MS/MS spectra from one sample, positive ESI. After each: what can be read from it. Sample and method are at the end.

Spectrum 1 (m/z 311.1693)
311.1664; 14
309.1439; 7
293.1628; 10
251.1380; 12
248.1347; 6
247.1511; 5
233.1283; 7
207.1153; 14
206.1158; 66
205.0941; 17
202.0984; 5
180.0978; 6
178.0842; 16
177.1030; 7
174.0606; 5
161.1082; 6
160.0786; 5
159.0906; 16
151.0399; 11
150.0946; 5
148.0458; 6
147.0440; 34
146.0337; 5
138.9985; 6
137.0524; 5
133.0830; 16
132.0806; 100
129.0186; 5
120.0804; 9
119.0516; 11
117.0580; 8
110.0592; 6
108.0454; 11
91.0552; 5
By mass alone: 159.0906 C10H11N2+, 132.0806 C9H10N+, 120.0804 C8H10N+, 110.0592 C6H8NO+. Commonly read as 159.0906 (tryptophan immonium), though other structures fit. RT = 2.0 min

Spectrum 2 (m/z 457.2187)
457.2145; 9 (C21H33N2O9+ (precursor))
455.1536; 65
421.1989; 5
403.1830; 6 (C21H27N2O6+ (loss of 3 H2O))
374.1821; 11 (C20H26N2O5+•)
373.1714; 35 (C17H27NO8+•)
265.1507; 6
208.0677; 19
207.0644; 100 (C11H11O4+)
177.0535; 6 (C10H9O3+)
175.0384; 39 (C10H7O3+)
167.1210; 5
150.0866; 11
147.0453; 11
Ion C21H33N2O9+, likely [M+H]+ of C21H32N2O9; structure open. Estimated probability 0.88. RT = 2.0 min.
Ranked candidates for C21H32N2O9 [M+H]+: COc1cc(C=CC(=O)NCCCCNCC(=O)C(O)C(O)C(O)CO)cc(OC)c1O (in silico) 21%; something else 79%

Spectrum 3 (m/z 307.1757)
307.1759; 10 (C15H23N4O3+ (precursor))
293.1650; 3
264.1260; 4
248.1265; 5 (C14H18NO3+ (loss of CH5N3))
233.1307; 3
206.1172; 9 (C12H16NO2+)
204.1301; 3
192.0993; 4
178.0870; 6
178.0582; 8
177.0997; 4
177.0540; 100 (C10H9O3+)
151.0377; 16 (C8H7O3+)
149.0571; 7
147.0420; 16 (C7H5N3O+•)
145.0282; 38 (C9H5O2+)
141.1113; 7
140.1056; 38 (C8H14NO+)
137.0623; 3
132.0798; 31 (C9H10N+)
131.1272; 6
122.0977; 4
119.0500; 6
117.0302; 5
114.0976; 5
Tentatively Feruloyl agmatine, COc1cc(C=CC(=O)NCCCCNC(=N)N)ccc1O (C15H22N4O3, [M+H]+). A better scan would help confirm this. Estimated probability 0.63. RT = 2.0 min.
Ranked candidates for C15H22N4O3 [M+H]+: Feruloyl agmatine, COc1cc(C=CC(=O)NCCCCNC(=N)N)ccc1O 63%; something else 37%

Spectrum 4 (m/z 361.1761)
361.1751; 100 (C19H25N2O5+ (precursor))
343.1683; 8
309.0782; 3
285.1233; 15
225.0980; 4
208.0984; 4
207.0936; 4
199.0845; 4
198.0767; 3
198.0479; 3
197.0453; 20 (C12H7NO2+•)
196.0883; 4
195.0907; 39 (C13H11N2+)
179.0668; 3
179.0309; 4
151.0381; 7 (C8H7O3+)
Ion formula probably C19H25N2O5+. Another ion of the same compound would help confirm this. Estimated probability 0.60. RT = 2.1 min

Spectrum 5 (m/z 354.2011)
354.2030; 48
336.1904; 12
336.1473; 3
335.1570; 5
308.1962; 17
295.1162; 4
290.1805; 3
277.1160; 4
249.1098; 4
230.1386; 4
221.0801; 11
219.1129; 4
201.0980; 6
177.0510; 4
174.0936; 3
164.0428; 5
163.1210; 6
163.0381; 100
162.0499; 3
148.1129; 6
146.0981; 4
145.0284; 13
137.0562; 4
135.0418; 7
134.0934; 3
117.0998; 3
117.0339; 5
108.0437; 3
Candidate ion formulas, none certain: C17H28N3O5+, score 0.40. RT = 2.1 min

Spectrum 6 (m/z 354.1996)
354.2006; 24 (C15H29N3NaO5+ (precursor))
336.1919; 18
308.1949; 9
295.1191; 7
249.1261; 5
243.7472; 5
221.0807; 34
177.0539; 10 (C10H9O3+)
164.0432; 7
163.0380; 100 (C9H7O3+)
152.0725; 6
145.0257; 16
137.0607; 5
135.0444; 14
117.0335; 8 (C8H5O+)
Ion C15H29N3NaO5+, likely [M+Na]+ of C15H29N3O5; structure open. Another ion of the same compound would help confirm this. Estimated probability 0.80. RT = 2.2 min

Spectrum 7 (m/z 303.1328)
303.1322; 8 (C16H19N2O4+ (precursor))
286.1260; 5
285.1229; 40 (C16H17N2O3+ (loss of H2O))
267.1126; 6
241.0754; 2
225.1021; 7
224.0928; 9
221.1085; 2
209.1107; 2
208.0966; 5
207.0911; 11 (C14H11N2+ (loss of C2H8O4))
206.0814; 8
197.1003; 2
196.0917; 16
195.0908; 100 (C13H11N2+)
182.0829; 8
181.0755; 2
156.0293; 4
153.0697; 2
138.0631; 4
138.0148; 2
137.0580; 32 (C8H9O2+)
Ion formula probably C16H19N2O4+. Estimated probability 0.69. RT = 2.2 min

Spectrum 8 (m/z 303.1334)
303.1329; 5 (C16H19N2O4+ (precursor))
286.1257; 5
285.1227; 33 (C16H17N2O3+ (loss of H2O))
267.1111; 3
249.1024; 1
237.1020; 1
226.1034; 1
225.1018; 5 (C14H13N2O+ (loss of C2H6O3))
224.0910; 4
221.1055; 2
208.0960; 4
207.0898; 12 (C14H11N2+ (loss of C2H8O4))
206.0798; 4 (C11H12NO3+ (loss of C5H7NO))
196.0945; 16
195.0907; 100 (C13H11N2+)
182.0837; 2
181.0731; 1
137.0594; 7 (C8H9O2+)
86.0971; 1
Tentatively Aspergillspin B, OCC(O)C(O)CC(O)c1nccc2c1[nH]c1ccccc12 (C16H18N2O4, [M+H]+). Likely class: Harmala alkaloids. Estimated probability 0.63. RT = 2.2 min.
Ranked candidates for C16H18N2O4 [M+H]+: Aspergillspin B, OCC(O)C(O)CC(O)c1nccc2c1[nH]c1ccccc12 63%; something else 37%

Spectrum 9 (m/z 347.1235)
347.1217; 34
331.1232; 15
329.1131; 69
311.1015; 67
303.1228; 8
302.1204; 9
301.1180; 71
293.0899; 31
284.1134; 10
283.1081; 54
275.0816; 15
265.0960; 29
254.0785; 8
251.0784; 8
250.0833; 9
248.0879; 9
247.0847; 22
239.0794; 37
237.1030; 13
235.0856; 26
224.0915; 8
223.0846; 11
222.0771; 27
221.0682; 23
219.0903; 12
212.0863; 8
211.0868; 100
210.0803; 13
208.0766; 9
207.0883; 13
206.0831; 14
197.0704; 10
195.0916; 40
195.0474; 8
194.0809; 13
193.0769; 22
Ion C17H19N2O6+, likely [M+H]+ of C17H18N2O6; structure open. RT = 2.6 min

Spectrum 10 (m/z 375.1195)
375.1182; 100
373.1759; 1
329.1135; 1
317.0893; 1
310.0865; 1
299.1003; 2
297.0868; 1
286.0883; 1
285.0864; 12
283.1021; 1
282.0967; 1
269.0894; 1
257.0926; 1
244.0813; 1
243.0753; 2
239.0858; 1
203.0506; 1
Precursor loses CH2O2 to 329.1135, C5H8O4 to 243.0753. RT = 2.7 min

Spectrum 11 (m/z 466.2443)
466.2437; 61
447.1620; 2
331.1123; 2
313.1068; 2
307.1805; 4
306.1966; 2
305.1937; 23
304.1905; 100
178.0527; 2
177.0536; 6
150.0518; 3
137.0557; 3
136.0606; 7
Ion formula probably C24H36NO8+. RT = 2.7 min

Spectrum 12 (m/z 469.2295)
469.2292; 48 (C21H33N4O8+ (precursor))
467.2443; 8
466.2426; 16
434.2041; 2
433.2072; 3
379.2003; 2
374.1715; 4
373.1867; 4
350.1955; 3
349.1887; 7
332.1586; 2
331.1737; 2
309.2253; 3
308.2222; 20
308.1782; 10
307.1763; 47 (C17H25NO4+•)
305.1934; 7
304.1904; 26
291.1497; 4
290.1486; 16 (C15H20N3O3+)
265.1552; 7
257.1591; 1
249.1283; 2
248.1285; 6
247.1450; 4
187.0723; 1
178.0579; 15
177.0538; 100 (C10H9O3+)
162.0775; 5
155.1258; 2
145.0264; 9
144.0644; 5 (C6H10NO3+)
131.1277; 3
115.0857; 3
114.1019; 7 (C5H12N3+)
85.0261; 2
Ion C21H33N4O8+, likely [M+H]+ of C21H32N4O8; structure open. Estimated probability 0.74. RT = 2.8 min

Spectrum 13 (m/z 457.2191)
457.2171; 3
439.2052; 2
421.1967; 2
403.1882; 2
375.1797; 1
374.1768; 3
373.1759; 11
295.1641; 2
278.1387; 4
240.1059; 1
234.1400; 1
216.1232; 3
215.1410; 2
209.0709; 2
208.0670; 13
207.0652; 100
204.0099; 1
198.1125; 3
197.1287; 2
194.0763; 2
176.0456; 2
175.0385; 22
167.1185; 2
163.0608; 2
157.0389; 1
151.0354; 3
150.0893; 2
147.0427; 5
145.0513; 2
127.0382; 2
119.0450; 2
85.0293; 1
No annotation. RT = 2.8 min

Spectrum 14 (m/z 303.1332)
303.1327; 5 (C16H19N2O4+ (precursor))
286.1265; 4
285.1229; 28 (C16H17N2O3+ (loss of H2O))
267.1108; 3
255.1107; 1
249.1056; 2
241.1466; 2
237.1029; 1
225.1001; 4
224.0922; 3
221.1086; 1
209.1093; 2
208.0970; 3
207.0920; 11
206.0836; 2
197.0725; 1
196.0945; 13
195.0910; 100 (C13H11N2+)
182.0827; 3
Tentatively Aspergillspin B, OCC(O)C(O)CC(O)c1nccc2c1[nH]c1ccccc12 (C16H18N2O4, [M+H]+). Likely class: Harmala alkaloids. Estimated probability 0.63. RT = 2.8 min.
Ranked candidates for C16H18N2O4 [M+H]+: Aspergillspin B, OCC(O)C(O)CC(O)c1nccc2c1[nH]c1ccccc12 63%; something else 37%

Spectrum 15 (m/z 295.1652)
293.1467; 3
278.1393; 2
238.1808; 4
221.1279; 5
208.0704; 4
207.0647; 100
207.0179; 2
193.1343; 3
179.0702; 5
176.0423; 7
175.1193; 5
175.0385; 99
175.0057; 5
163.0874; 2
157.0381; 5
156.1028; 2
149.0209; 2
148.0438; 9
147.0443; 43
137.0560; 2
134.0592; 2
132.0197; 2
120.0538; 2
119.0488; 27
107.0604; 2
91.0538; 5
Tentatively Sinapoylputrescine, COc1cc(C=CC(=O)NCCCCN)cc(OC)c1O (C15H22N2O4, [M+H]+). RT = 2.8 min

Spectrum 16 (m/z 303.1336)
303.1346; 9 (C16H19N2O4+ (precursor))
286.1252; 4
285.1223; 28 (C16H17N2O3+ (loss of H2O))
267.1099; 3
255.1166; 4
241.1445; 3
225.1022; 5
224.0932; 3
221.1101; 3
217.0938; 2
209.1067; 2
208.0998; 4
207.0913; 11 (C14H11N2+ (loss of C2H8O4))
206.0852; 5
197.1024; 2
196.0946; 10
195.0907; 100 (C13H11N2+)
193.0801; 2
182.0783; 4
170.0796; 3
151.0405; 4
124.0389; 2
Tentatively Aspergillspin B, OCC(O)C(O)CC(O)c1nccc2c1[nH]c1ccccc12 (C16H18N2O4, [M+H]+). Likely class: Harmala alkaloids. Estimated probability 0.62. RT = 2.8 min.
Ranked candidates for C16H18N2O4 [M+H]+: Aspergillspin B, OCC(O)C(O)CC(O)c1nccc2c1[nH]c1ccccc12 62%; something else 38%

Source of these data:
Source given for the study: food metagenome
Mass spectrometer: maXis
Extract: ethanol-water
Material: food
Method: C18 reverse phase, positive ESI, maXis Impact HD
Data set: GFOP - Food - Plate1-26;28
Keywords: Food, Global FoodOmics, GFOP, Beverage
MassIVE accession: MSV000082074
